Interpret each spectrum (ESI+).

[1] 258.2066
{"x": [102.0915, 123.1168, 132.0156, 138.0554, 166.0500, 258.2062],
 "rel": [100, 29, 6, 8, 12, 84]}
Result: Best ion formula, uncertain: C14H28NO3+. Estimated probability 0.89. RT 105 s.
Peaks: 258.2062: C14H28NO3+ precursor | 123.1168: C9H15+ | 102.0915: C5H12NO+

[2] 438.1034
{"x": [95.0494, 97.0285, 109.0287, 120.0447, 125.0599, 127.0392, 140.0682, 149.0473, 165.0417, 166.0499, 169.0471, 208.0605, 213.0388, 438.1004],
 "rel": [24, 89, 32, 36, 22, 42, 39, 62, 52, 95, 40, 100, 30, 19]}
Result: By mass alone: 127.0392 C6H7O3+, 109.0287 C6H5O2+, 95.0494 C6H7O+. RT 160 s.

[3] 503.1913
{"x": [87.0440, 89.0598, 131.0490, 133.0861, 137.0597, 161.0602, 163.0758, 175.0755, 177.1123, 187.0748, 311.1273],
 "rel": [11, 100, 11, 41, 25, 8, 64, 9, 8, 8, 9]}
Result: The ion is C26H31O10+. A better scan would help confirm this. Estimated probability 0.96. RT 136 s.
Peaks: 311.1273: C19H19O4+ | 187.0748: C12H11O2+ | 177.1123: C8H17O4+ | 175.0755: C11H11O2+ | 163.0758: C10H11O2+ | 161.0602: C10H9O2+ | 137.0597: C8H9O2+ | 133.0861: C6H13O3+ | 131.0490: C9H7O+ | 89.0598: C4H9O2+ | 87.0440: C4H7O2+

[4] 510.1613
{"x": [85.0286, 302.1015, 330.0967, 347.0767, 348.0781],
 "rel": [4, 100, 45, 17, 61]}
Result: Best ion formula, uncertain: C23H28NO12+. Estimated probability 0.83. RT 164 s.
Peaks: 347.0767: C17H15O8+ | 330.0967: C17H16NO6+ | 302.1015: C16H16NO5+ | 85.0286: C4H5O2+

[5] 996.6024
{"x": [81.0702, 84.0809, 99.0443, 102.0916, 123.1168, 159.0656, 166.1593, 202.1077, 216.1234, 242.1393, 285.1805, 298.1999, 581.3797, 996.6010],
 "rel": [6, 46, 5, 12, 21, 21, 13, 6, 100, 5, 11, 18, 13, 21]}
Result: By mass alone: 166.1593 C11H20N+, 123.1168 C9H15+, 102.0916 C5H12NO+, 99.0443 C5H7O2+, 84.0809 C5H10N+, 81.0702 C6H9+. Often a marker: 84.0809 (lysine or pipecolate immonium); isomers are possible. RT 158 s.

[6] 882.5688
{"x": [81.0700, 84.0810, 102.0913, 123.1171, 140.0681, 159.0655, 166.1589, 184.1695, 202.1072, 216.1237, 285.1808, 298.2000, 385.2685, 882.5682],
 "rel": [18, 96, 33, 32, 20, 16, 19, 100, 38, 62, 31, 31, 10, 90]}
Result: By mass alone: 166.1589 C11H20N+, 123.1171 C9H15+, 84.0810 C5H10N+, 81.0700 C6H9+. Often a marker: 84.0810 (lysine or pipecolate immonium); isomers are possible. RT 135 s.

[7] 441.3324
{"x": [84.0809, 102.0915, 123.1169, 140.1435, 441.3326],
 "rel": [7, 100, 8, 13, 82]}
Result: Likely formula C24H44N2O5 ([M+H]+, ion C24H45N2O5+). Likely class: Piperidines. Estimated probability 0.90. RT 100 s.
Peaks: 441.3326: C24H45N2O5+ precursor | 140.1435: C9H18N+ | 123.1169: C9H15+ | 102.0915: C5H12NO+ | 84.0809: C5H10N+
Candidates for C24H44N2O5 [M+H]+, with the chance of each: CC1(C)CC(OC(=O)CCC(=O)OC2CC(C)(C)N(CCO)C(C)(C)C2)CC(C)(C)N1 (in silico), p=16% | other, p=84%

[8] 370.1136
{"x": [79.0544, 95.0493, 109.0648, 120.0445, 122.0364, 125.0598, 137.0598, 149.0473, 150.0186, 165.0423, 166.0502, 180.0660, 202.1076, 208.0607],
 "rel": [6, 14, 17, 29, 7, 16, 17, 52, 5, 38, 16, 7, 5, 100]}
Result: Likely formula C16H19NO9 ([M+H]+, ion C16H20NO9+). Estimated probability 0.75. RT 143 s.
Peaks: 208.0607: C10H10NO4+ | 202.1076: C9H16NO4+ | 180.0660: C9H10NO3+ | 166.0502: C8H8NO3+ | 165.0423: C8H7NO3+• | 150.0186: C7H4NO3+ | 149.0473: C8H7NO2+• | 137.0598: C8H9O2+ | 125.0598: C7H9O2+ | 120.0445: C7H6NO+ | 109.0648: C7H9O+ | 95.0493: C6H7O+ | 79.0544: C6H7+

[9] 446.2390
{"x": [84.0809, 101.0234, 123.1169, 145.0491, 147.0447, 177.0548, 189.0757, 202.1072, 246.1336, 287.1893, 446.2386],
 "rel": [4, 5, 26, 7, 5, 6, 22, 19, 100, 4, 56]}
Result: Ranked ion formulas (unconfirmed): C21H36NO9+ (score 0.80, explains 100%). Assuming C21H36NO9+: peaks explained: 246.1336 C11H20NO5+, 202.1072 C9H16NO4+, 189.0757 C8H13O5+, 177.0548 C10H9O3+, 147.0447 C9H7O2+, 145.0491 C6H9O4+, 123.1169 C9H15+, 101.0234 C4H5O3+. RT 116 s.

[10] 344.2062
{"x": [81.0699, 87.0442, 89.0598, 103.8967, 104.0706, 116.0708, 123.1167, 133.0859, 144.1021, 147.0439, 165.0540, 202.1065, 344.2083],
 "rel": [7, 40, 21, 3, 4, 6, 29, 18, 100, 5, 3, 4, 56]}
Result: Best ion formula, uncertain: C17H30NO6+. Estimated probability 0.50. RT 103 s.
Peaks: 344.2083: C17H30NO6+ precursor | 202.1065: C9H16NO4+ | 147.0439: C9H7O2+ | 144.1021: C7H14NO2+ | 133.0859: C6H13O3+ | 123.1167: C9H15+ | 116.0708: C5H10NO2+ | 104.0706: C4H10NO2+ | 89.0598: C4H9O2+ | 87.0442: C4H7O2+ | 81.0699: C6H9+
Candidates for C17H29NO6 [M+H]+, with the chance of each: CC(=O)OCCN1C(C)(C)CC(OC(=O)CCC(=O)O)CC1(C)C (in silico), p=13% | other, p=87%

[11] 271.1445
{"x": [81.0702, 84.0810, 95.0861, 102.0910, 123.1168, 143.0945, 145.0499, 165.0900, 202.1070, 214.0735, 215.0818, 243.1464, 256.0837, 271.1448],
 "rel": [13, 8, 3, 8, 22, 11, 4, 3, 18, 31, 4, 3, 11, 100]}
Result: Best ion formula, uncertain: C16H19N2O2+. This spectrum alone may not be enough to confirm it. Estimated probability 0.61. RT 166 s.
Peaks: 271.1448: C16H19N2O2+ precursor | 215.0818: C12H11N2O2+ | 214.0735: C12H10N2O2+• | 123.1168: C9H15+ | 102.0910: C5H12NO+ | 95.0861: C7H11+ | 84.0810: C5H10N+ | 81.0702: C6H9+

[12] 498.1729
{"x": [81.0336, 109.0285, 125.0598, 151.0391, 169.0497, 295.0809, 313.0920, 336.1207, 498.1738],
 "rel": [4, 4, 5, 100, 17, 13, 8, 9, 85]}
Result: Likely formula C24H29NO9 ([M+Na]+, ion C24H29NNaO9+). A better scan would help confirm this. Estimated probability 0.89. RT 153 s.
Peaks: 498.1738: C24H29NNaO9+ precursor | 336.1207: C18H19NNaO4+ | 313.0920: C14H17O8+ | 295.0809: C14H15O7+ | 169.0497: C8H9O4+ | 151.0391: C8H7O3+ | 125.0598: C7H9O2+ | 109.0285: C6H5O2+ | 81.0336: C5H5O+
Candidates for C24H29NO9 [M+Na]+, with the chance of each: N-feruloyl tyramine-4-O-glucoside, COc1cc(C=CC(=O)NCCc2ccc(OC3OC(CO)C(O)C(O)C3O)cc2)ccc1O, p=39% | COc1cc(C=CC(=O)NCCc2ccc(O)cc2)ccc1OC1OC(CO)C(O)C(O)C1O, p=5% | other, p=56%

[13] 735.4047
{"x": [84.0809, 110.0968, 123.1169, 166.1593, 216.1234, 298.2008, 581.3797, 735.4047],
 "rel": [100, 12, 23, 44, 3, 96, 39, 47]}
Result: By mass alone: 166.1593 C11H20N+, 123.1169 C9H15+, 110.0968 C7H12N+, 84.0809 C5H10N+. Often a marker: 84.0809 (lysine or pipecolate immonium); isomers are possible. RT 156 s.

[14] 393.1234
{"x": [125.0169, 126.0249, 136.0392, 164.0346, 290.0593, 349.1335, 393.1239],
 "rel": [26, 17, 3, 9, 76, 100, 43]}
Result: Likely formula C17H20N4O5S ([M+H]+, ion C17H21N4O5S+). Estimated probability 0.71. RT 103 s.
Peaks: 393.1239: C17H21N4O5S+ precursor | 349.1335: C16H21N4O3S+ | 290.0593: C13H12N3O3S+ | 164.0346: C8H6NO3+ | 126.0249: C5H6N2S+• | 125.0169: C5H5N2S+

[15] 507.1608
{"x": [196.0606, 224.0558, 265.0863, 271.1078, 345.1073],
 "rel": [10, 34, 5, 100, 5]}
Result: Ranked ion formulas (unconfirmed): C23H27N2O11+ (score 0.29, explains 88%). RT 135 s.

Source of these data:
Organism or sample type: Zea mays
MS platform: Q-Exactive
Study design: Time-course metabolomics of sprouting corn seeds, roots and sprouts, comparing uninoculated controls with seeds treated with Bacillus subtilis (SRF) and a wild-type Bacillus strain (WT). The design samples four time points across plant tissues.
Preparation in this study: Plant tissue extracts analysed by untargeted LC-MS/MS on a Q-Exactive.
Sample: material: root; treatment: uninoculated control; time: time point T4
Project: Corn Time Laps II
